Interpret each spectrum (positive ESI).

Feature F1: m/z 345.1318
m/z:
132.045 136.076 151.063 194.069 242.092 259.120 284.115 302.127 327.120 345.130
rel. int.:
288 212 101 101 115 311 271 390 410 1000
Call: Candidate ion formulas, none certain: C14H21N2O8+, score 0.16. Mass differences fit H2O to 327.120, HNCO to 302.127. Retention time: 2.6 min.

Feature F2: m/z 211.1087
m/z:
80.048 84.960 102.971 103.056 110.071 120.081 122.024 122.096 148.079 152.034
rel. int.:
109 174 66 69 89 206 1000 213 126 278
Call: Likely formula C10H14N2O3 ([M+H]+, ion C10H15N2O3+). Estimated probability 0.76. Retention time: 2.7 min.
Annotated peaks: 103.056 C8H7+; 120.081 C8H10N+; 122.024 C6H4NO2+; 122.096 C8H12N+; 152.034 C7H6NO3+

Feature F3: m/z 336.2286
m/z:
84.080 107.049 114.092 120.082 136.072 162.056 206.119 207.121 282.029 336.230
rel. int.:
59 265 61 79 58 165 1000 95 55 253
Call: Likely formula C18H29N3O3 ([M+H]+, ion C18H30N3O3+). A better scan would help confirm this. Estimated probability 0.79. Retention time: 2.8 min.
Annotated peaks: 84.080 C5H10N+; 107.049 C7H7O+; 114.092 C6H12NO+; 120.082 C8H10N+; 136.072 C3H10N3O3+; 162.056 C9H8NO2+; 206.119 C12H16NO2+; 336.230 precursor
Ranked candidates for C18H29N3O3 [M+H]+: CC(=O)NCCCCNCCCNC(=O)CCc1ccc(O)cc1 (in silico) 0.16; something else 0.84

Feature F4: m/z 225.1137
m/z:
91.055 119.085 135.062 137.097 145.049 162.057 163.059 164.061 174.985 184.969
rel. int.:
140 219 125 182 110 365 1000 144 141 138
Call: Composition C12H17O4+; not identified further. A better scan would help confirm this. Much of the strong signal is not assigned to this ion. Retention time: 3.5 min.

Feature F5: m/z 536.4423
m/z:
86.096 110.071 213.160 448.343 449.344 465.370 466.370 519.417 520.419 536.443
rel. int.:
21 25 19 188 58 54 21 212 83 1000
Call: Likely formula C31H57N3O4 ([M+H]+, ion C31H58N3O4+). Estimated probability 0.85. Retention time: 4.0 min.
Annotated peaks: 86.096 C5H12N+; 110.071 C5H8N3+; 213.160 C11H21N2O2+; 448.343 C27H46NO4+; 465.370 C27H49N2O4+; 519.417 C31H55N2O4+; 536.443 precursor
Ranked candidates for C31H57N3O4 [M+H]+: CC(CCC(=O)NCCCNCCCCN)C1CCC2C3C(O)C(O)C4CC(O)CCC4(C)C3CCC12C (in silico) 0.13; Spermidine-CA, CC(CCC(=O)NCCCNCCCCN)C1CCC2C3C(O)CC4CC(O)CCC4(C)C3CC(O)C12C (in silico) 0.03; something else 0.84

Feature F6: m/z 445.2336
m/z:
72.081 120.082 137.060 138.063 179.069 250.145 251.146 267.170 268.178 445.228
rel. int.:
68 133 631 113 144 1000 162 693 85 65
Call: [M+H]+ of C24H32N2O6; best candidate, uncertain: JBIR-94, COc1cc(CCC(=O)NCCCCNC(=O)CCc2ccc(O)c(OC)c2)ccc1O. Likely class: Phenols. Estimated probability 0.66. Retention time: 4.1 min.
Annotated peaks: 72.081 C4H10N+; 120.082 C8H10N+; 137.060 C8H9O2+; 250.145 C14H20NO3+; 267.170 C14H23N2O3+; 268.178 C11H26NO6+
Ranked candidates for C24H32N2O6 [M+H]+: JBIR-94, COc1cc(CCC(=O)NCCCCNC(=O)CCc2ccc(O)c(OC)c2)ccc1O 0.66; something else 0.34

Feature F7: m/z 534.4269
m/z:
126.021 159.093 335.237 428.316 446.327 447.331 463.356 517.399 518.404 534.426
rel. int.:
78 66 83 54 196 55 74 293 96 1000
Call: Ion formula probably C31H56N3O4+. Estimated probability 0.80. Retention time: 4.1 min.
Annotated peaks: 159.093 C10H11N2+; 335.237 C19H31N2O3+; 446.327 C27H44NO4+; 463.356 C27H47N2O4+; 517.399 C31H53N2O4+; 534.426 precursor

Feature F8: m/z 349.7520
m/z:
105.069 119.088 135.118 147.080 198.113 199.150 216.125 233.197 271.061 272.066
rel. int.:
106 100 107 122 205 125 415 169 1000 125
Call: Fragments with one fitting formula: 135.118 C10H15+. Retention time: 4.3 min.

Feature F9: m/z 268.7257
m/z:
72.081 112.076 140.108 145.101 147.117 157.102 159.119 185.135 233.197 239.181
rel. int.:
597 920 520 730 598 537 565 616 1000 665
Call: Unknown. Retention time: 4.3 min.

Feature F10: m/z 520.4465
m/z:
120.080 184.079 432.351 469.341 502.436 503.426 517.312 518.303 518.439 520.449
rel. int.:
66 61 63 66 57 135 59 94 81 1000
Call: Ion formula probably C31H58N3O3+. Retention time: 4.7 min.

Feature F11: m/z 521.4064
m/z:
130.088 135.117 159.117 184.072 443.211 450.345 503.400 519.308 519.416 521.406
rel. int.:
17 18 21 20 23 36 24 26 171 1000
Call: Fragments with one fitting formula: 130.088 C6H12NO2+. Retention time: 4.8 min.

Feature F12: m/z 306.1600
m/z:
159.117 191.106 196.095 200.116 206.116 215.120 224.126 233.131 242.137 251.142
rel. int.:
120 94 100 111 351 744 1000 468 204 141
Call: Fragments with one fitting formula: 159.117 C12H15+. Retention time: 5.1 min.

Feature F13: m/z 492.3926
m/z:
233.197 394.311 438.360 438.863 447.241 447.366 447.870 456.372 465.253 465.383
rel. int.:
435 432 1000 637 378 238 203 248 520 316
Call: Mass differences fit HCN to 465.383, 2 H2O to 456.372, 3 H2O to 438.360. Retention time: 5.3 min.

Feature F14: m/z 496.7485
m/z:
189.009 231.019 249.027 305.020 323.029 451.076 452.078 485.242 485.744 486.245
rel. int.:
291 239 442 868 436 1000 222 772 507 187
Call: Not annotated. Retention time: 5.7 min.

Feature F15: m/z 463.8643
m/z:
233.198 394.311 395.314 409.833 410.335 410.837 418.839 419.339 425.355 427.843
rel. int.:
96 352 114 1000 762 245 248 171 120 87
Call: Mass differences fit 3 H2O to 409.833. Retention time: 5.8 min.

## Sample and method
Organism: Mus musculus
Instrument: maXis
Preparation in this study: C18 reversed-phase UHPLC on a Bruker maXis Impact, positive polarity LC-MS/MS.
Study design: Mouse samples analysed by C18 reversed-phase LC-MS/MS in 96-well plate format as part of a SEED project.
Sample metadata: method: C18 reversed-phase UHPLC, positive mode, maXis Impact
Title: SEED - select analysis files
